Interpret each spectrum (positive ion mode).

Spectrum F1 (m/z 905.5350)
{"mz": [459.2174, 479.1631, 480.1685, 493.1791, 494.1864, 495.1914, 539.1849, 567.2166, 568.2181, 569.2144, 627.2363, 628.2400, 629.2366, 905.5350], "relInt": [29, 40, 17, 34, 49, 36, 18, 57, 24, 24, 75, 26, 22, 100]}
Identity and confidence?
Tentative composition C55H74ClN4O5+. Confidence 0.55. Observed at 27.0 min.
Peak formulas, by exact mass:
- 495.1914: C30H27N2O5+
- 539.1849: C31H28ClN4O3+
- 567.2166: C33H32ClN4O3+
- 627.2363: C35H36ClN4O5+
- 905.5350: C55H74ClN4O5+ (precursor)
Candidates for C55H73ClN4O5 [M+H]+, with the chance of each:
- C=CC1=C(C)C2=NC1=CC1=NC(=CC3=C(C)C4=C(O)C(C(=O)OC)C(=C5NC(=C2Cl)C(C)C5CCC(=O)OCC=C(C)CCCC(C)CCCC(C)CCCC(C)C)C4=N3)C(CC)=C1C, p=24%
- not listed, p=76%

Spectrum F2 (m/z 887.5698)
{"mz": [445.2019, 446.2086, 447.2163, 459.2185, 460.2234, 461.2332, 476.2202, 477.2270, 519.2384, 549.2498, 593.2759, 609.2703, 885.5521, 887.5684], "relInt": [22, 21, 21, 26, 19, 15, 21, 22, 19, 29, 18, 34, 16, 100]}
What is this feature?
Tentative composition C55H75N4O6+. Likely class: Tetrapyrroles and derivatives. Confidence 0.64. Observed at 24.9 min.
Peak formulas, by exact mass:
- 446.2086: C26H28N3O4+
- 447.2163: C28H31O5+
- 460.2234: C27H30N3O4+
- 477.2270: C29H33O6+
- 519.2384: C32H31N4O3+
- 549.2498: C33H33N4O4+
- 593.2759: C35H37N4O5+
- 609.2703: C35H37N4O6+
- 887.5684: C55H75N4O6+ (precursor)
Candidates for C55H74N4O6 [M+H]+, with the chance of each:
- Bacteriochlorophyll B, CC=C1c2cc3[nH]c4c(c3C)C(=O)C(C(=O)OC)c4c3nc(cc4[nH]c(cc(n2)C1C)c(C(C)=O)c4C)C(C)C3CCC(=O)OCC=C(C)CCCC(C)CCCC(C)CCCC(C)C, p=23%
- not listed, p=77%

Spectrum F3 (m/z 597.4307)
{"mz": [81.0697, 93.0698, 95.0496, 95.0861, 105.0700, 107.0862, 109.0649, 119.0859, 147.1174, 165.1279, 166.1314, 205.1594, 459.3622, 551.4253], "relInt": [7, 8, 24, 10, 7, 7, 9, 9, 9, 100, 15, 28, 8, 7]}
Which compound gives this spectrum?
Ranked ion formulas (unconfirmed): C41H57O3+ (score 0.88, explains 83%). Top candidate: [M+H]+ of C41H56O3. If C41H57O3+: fragments: 551.4253 C40H55O+, 459.3622 C33H47O+, 205.1594 C14H21O+, 165.1279 C11H17O+, 147.1174 C11H15+, 119.0859 C9H11+, 109.0649 C7H9O+, 107.0862 C8H11+, 105.0700 C8H9+, 95.0861 C7H11+, 95.0496 C6H7O+, 93.0698 C7H9+, 81.0697 C6H9+. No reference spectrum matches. Observed at 24.7 min.

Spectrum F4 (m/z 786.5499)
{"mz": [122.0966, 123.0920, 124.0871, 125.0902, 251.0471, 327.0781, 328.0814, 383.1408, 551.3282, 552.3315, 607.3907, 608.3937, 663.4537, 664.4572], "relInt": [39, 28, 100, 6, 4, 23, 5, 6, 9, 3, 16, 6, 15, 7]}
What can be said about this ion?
By mass alone: 124.0871 C6H10N3+, 123.0920 C7H11N2+, 122.0966 C8H12N+. No formula scored well. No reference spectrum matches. Observed at 24.4 min.

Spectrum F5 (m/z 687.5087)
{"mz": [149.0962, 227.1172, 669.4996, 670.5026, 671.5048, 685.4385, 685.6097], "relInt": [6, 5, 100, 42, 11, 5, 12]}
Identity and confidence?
Mass differences fit H2O to 669.4996. By mass alone: 149.0962 C10H13O+. No formula scored well. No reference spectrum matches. Observed at 25.5 min.

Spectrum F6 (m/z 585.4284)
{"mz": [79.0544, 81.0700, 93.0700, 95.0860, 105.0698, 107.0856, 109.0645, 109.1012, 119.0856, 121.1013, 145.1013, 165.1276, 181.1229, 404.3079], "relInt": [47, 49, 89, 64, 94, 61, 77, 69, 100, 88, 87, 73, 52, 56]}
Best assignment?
[M+H]+ of C40H56O3; probably Antheraxanthin, CC(C=CC=C(C)C=CC1=C(C)CC(O)CC1(C)C)=CC=CC=C(C)C=CC=C(C)C=CC12OC1(C)CC(O)CC2(C)C or a near isomer. Likely class: Prenol lipids. Confidence 0.79. Observed at 24.0 min.
Peak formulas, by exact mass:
- 79.0544: C6H7+
- 81.0700: C6H9+
- 93.0700: C7H9+
- 95.0860: C7H11+
- 105.0698: C8H9+
- 107.0856: C8H11+
- 109.0645: C7H9O+
- 109.1012: C8H13+
- 119.0856: C9H11+
- 121.1013: C9H13+
- 145.1013: C11H13+
- 165.1276: C11H17O+
- 181.1229: C11H17O2+
- 404.3079: C29H40O+•
Candidates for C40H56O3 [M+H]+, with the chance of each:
- Antheraxanthin, CC(C=CC=C(C)C=CC1=C(C)CC(O)CC1(C)C)=CC=CC=C(C)C=CC=C(C)C=CC12OC1(C)CC(O)CC2(C)C, p=50%
- Flavoxanthin, CC(C=CC=C(C)C=CC1C(C)=CC(O)CC1(C)C)=CC=CC=C(C)C=CC=C(C)C1C=C2C(C)(C)CC(O)CC2(C)O1, p=14%
- CC(C=CC=C(C)C=CC1C(C)=CC(O)CC1(C)C)=CC=CC=C(C)C=CC=C(C)C=CC1(O)C(C)=CC(O)CC1(C)C, p=7%
- not listed, p=29%

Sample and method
Species: Pseudo-nitzschia multistriata
MS platform: Bruker Daltonics maXis series
Material: cell pellet endo-metabolites
Medium: artificial sea water
Data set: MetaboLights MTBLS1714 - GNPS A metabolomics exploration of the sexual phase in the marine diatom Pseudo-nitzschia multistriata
